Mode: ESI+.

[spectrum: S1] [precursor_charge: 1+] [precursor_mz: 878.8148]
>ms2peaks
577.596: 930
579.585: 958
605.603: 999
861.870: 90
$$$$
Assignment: Ion formula probably C55H108NO6+. This scan alone may not settle the call. It comes off at 28.7 min.

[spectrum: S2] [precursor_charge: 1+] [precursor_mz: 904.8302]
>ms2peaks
575.545: 31
577.545: 72
603.595: 792
605.579: 999
607.592: 190
631.610: 98
887.809: 145 C57H107O6+ (loss of NH3)
$$$$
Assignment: Ion formula probably C57H110NO6+. This scan alone may not settle the call. (p = 0.79). It comes off at 28.7 min.

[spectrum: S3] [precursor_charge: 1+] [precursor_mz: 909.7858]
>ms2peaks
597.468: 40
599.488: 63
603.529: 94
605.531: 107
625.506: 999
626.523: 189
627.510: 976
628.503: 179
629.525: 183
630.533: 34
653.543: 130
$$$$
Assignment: Ion formula C57H106NaO6+; adduct and structure open. This scan alone may not settle the call. It comes off at 28.7 min.

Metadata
Organism or sample type: Homo sapiens
Instrument: LTQ Velos ETD
Preparation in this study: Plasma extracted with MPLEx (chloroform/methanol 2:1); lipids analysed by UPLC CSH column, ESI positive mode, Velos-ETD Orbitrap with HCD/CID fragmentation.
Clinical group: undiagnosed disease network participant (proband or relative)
Material: blood plasma
Method: LC-MS/MS lipidomics, positive mode
Project: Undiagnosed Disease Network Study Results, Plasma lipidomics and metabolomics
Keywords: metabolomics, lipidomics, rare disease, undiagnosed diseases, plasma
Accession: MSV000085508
